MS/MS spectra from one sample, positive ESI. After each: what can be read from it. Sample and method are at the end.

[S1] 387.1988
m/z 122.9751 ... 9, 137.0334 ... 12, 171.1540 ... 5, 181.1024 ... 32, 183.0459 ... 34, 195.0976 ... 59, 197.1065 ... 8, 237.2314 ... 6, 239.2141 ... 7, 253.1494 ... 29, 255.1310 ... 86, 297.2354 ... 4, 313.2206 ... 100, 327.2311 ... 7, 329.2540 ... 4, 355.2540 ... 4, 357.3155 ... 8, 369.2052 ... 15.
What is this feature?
Tentative composition C17H32NaO8+. A better scan would help confirm this. Some main peaks are unassigned, so the spectrum may be mixed. Eluted at 260 s.

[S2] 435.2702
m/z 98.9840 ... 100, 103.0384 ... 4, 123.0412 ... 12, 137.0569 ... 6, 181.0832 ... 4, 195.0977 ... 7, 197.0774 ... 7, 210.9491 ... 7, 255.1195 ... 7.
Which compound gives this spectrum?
Ranked ion formulas (unconfirmed): C23H40NaO6+ (82% of fragment height). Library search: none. Eluted at 269 s.

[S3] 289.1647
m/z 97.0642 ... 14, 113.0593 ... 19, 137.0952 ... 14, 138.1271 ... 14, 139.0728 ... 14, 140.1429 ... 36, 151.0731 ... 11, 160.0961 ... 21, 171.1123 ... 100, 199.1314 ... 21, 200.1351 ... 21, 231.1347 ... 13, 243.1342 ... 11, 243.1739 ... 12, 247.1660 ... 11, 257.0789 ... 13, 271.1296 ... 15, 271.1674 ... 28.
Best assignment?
Fragments with one fitting formula: 140.1429 C9H18N+, 138.1271 C9H16N+. Ranked ion formulas (unconfirmed): C15H21N4O2+ (80% of fragment height). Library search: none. Eluted at 270 s.

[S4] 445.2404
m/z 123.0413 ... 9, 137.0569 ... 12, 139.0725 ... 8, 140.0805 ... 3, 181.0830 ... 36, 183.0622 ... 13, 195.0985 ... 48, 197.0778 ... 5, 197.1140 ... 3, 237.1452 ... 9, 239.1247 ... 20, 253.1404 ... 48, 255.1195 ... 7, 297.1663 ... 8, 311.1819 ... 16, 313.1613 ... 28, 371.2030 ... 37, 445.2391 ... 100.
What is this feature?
Tentative composition C20H38NaO9+. Eluted at 275 s.
Peak assignments: 445.2391: C20H38NaO9+ (precursor) | 313.1613: C14H26NaO6+ | 297.1663: C14H26NaO5+ | 255.1195: C11H20NaO5+ | 253.1404: C12H22NaO4+ | 239.1247: C11H20NaO4+ | 237.1452: C12H22NaO3+ | 197.1140: C9H18NaO3+ | 197.0778: C8H14NaO4+ | 195.0985: C9H16NaO3+ | 183.0622: C7H12NaO4+ | 181.0830: C8H14NaO3+ | 139.0725: C6H12NaO2+ | 137.0569: C6H10NaO2+ | 123.0413: C5H8NaO2+

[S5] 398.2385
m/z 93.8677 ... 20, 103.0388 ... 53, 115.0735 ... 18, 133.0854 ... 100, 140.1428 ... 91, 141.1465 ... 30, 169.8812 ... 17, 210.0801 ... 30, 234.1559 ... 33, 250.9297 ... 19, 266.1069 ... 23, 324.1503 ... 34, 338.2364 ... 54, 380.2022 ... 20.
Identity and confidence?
Tentative composition C17H36NO9+. Another ion of the same compound would help confirm this. Eluted at 276 s.

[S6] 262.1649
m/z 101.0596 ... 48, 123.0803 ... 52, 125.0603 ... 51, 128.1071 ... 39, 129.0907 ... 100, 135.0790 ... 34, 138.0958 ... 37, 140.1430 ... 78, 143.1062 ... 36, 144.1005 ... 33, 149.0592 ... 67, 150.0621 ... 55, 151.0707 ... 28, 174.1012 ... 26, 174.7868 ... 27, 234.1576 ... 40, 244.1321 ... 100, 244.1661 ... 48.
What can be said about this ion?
Tentative composition C12H24NO5+. The call may need more than this one scan. Eluted at 277 s.
Peak assignments: 149.0592: C9H9O2+ | 143.1062: C8H15O2+ | 135.0790: C9H11O+ | 129.0907: C7H13O2+ | 125.0603: C7H9O2+ | 123.0803: C8H11O+ | 101.0596: C5H9O2+

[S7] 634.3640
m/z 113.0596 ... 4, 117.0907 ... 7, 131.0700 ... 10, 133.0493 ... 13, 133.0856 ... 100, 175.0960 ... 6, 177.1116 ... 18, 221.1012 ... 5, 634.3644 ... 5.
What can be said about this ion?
Likely formula C27H52O15 ([M+NH4]+, ion C27H56NO15+). Eluted at 284 s.
Peak assignments: 634.3644: C27H56NO15+ (precursor) | 221.1012: C9H17O6+ | 177.1116: C8H17O4+ | 175.0960: C8H15O4+ | 133.0856: C6H13O3+ | 133.0493: C5H9O4+ | 131.0700: C6H11O3+ | 117.0907: C6H13O2+ | 113.0596: C6H9O2+
Ranked candidates for C27H52O15 [M+NH4]+: C=COCCOCCOCCOCCOCCOCCOCCOCCOCCOCCOCCOCCOC(=O)O (in silico): 9% | CC(=O)OCCOCCOCCOCCOCCOCCOCCOCCOCCOCCOCCOCCC(=O)O: 3% | C=COC(=O)OCCOCCOCCOCCOCCOCCOCCOCCOCCOCCOCCOCCO (in silico): 3% | not listed: 85%

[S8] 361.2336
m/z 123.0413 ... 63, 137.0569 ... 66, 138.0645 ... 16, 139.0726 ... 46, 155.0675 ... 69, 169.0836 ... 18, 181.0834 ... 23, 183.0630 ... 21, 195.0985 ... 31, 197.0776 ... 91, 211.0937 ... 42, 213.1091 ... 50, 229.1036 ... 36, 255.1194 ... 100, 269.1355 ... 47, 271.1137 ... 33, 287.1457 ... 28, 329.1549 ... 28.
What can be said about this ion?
No formula scored well. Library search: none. Eluted at 290 s.

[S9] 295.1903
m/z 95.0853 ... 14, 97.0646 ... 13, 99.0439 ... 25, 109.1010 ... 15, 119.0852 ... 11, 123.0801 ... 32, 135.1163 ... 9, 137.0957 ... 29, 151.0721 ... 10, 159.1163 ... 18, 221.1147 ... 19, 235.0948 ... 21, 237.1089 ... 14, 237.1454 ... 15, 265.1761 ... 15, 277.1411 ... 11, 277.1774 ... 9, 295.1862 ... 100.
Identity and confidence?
Fragments with one fitting formula: 159.1163 C12H15+, 135.1163 C10H15+, 119.0852 C9H11+, 109.1010 C8H13+, 95.0853 C7H11+. No formula scored well. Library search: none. Eluted at 292 s.

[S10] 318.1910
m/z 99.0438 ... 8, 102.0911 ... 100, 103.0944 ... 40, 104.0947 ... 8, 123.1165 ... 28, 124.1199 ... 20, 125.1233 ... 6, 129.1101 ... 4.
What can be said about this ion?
Tentative composition C15H28NO6+. A better scan would help confirm this. Eluted at 294 s.
Peak assignments: 123.1165: C9H15+ | 99.0438: C5H7O2+

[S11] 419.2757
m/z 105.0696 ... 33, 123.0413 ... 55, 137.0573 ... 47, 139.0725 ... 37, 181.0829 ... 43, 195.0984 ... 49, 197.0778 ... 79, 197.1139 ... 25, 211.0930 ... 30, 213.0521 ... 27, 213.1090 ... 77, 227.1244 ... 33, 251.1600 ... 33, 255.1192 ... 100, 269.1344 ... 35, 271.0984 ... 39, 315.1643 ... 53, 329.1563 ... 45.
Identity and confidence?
Fragments with one fitting formula: 105.0696 C8H9+. No formula scored well. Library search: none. Eluted at 299 s.

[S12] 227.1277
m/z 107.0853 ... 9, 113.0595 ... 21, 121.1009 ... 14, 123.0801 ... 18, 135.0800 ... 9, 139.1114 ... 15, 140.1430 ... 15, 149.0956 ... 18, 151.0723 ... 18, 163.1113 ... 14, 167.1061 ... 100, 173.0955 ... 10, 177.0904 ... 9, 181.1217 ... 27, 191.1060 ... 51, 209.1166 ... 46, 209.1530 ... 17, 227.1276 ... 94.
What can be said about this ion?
Likely formula C12H18O4 ([M+H]+, ion C12H19O4+). Eluted at 306 s.
Peak assignments: 227.1276: C12H19O4+ (precursor) | 209.1166: C12H17O3+ loss of H2O | 191.1060: C12H15O2+ loss of 2 H2O | 181.1217: C11H17O2+ loss of CH2O2 | 177.0904: C11H13O2+ loss of CH6O2 | 173.0955: C12H13O+ loss of 3 H2O | 167.1061: C10H15O2+ loss of C2H4O2 | 163.1113: C11H15O+ loss of CH2O2 + H2O | 149.0956: C10H13O+ loss of C2H6O3 | 139.1114: C9H15O+ loss of C3H4O3 | 135.0800: C9H11O+ loss of C3H8O3 | 123.0801: C8H11O+ | 121.1009: C9H13+ | 113.0595: C6H9O2+ | 107.0853: C8H11+

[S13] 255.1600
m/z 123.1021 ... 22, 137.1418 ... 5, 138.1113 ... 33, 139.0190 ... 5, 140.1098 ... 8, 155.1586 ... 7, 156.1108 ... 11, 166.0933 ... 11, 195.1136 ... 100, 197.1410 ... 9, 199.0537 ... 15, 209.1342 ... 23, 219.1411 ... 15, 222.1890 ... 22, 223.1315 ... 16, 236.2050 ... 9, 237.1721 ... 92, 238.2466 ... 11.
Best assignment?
Tentative composition C14H23O4+. A better scan would help confirm this. Some main peaks are unassigned, so the spectrum may be mixed. Eluted at 309 s.

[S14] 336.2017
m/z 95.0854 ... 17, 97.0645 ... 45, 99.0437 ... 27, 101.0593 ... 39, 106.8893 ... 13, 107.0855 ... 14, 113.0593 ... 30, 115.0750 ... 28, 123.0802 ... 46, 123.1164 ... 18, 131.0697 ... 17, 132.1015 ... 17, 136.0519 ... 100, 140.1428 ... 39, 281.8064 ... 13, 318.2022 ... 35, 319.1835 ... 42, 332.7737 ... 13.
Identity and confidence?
Tentative composition C15H30NO7+. Another ion of the same compound would help confirm this. Eluted at 312 s.
Peak assignments: 140.1428: C9H18N+ | 132.1015: C6H14NO2+ | 131.0697: C6H11O3+ | 123.1164: C9H15+ | 123.0802: C8H11O+ | 115.0750: C6H11O2+ | 113.0593: C6H9O2+ | 107.0855: C8H11+ | 101.0593: C5H9O2+ | 99.0437: C5H7O2+ | 97.0645: C6H9O+ | 95.0854: C7H11+

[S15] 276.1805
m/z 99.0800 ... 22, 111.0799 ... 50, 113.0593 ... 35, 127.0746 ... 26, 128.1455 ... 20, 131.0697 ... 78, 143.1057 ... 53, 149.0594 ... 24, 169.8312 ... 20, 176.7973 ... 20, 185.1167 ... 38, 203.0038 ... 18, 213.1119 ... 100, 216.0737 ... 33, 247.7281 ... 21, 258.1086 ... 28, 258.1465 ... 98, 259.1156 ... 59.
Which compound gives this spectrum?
Mass differences fit C3H9NO2 to 185.1167. Ranked ion formulas (unconfirmed): C13H26NO5+ (58% of fragment height). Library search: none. Eluted at 313 s.

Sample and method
Species: Homo sapiens
Instrument: LTQ Orbitrap Velos
This injection: material: primary lung fibroblasts; method: lipidomics LC-MS/MS, HSST3 column, positive mode; treatment: icMERS-CoV infection; time: 24 h
Study: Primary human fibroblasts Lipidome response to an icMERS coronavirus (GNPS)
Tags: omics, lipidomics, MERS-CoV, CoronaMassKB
